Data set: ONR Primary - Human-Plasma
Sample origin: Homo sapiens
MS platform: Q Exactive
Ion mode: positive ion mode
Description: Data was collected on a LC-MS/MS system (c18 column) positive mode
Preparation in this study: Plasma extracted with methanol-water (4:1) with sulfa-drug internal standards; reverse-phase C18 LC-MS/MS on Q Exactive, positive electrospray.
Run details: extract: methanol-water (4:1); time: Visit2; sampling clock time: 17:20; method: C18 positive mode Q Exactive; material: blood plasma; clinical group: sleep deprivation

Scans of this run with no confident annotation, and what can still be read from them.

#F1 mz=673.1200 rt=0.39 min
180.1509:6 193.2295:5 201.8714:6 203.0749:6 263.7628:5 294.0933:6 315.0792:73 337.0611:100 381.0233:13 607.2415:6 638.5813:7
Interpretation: The ion at 337.0611 would be the monomer if this is a proton-bound dimer. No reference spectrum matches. Tentative formulas, best first: C34H25O15+ (score 0.23, explains 65%).

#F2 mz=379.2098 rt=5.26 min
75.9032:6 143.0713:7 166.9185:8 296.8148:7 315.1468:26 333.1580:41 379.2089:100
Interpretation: Tentative composition C20H28N4NaO2+.
Fragment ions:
m/z 143.0713 C8H10NNa+•
m/z 333.1580 C19H22N2NaO2+ (CH6N2 lost)
m/z 379.2089 precursor

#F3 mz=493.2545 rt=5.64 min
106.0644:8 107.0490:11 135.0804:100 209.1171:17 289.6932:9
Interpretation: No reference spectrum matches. Tentative formulas, best first: C25H37N2O8+ (score 0.10, explains 75%). By mass alone: 135.0804 C9H11O+, 107.0490 C7H7O+.

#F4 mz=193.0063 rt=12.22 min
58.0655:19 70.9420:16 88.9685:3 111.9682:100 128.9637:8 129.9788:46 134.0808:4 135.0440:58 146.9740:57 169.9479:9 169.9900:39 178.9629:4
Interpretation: Reads as inorganic or metal-containing ion.
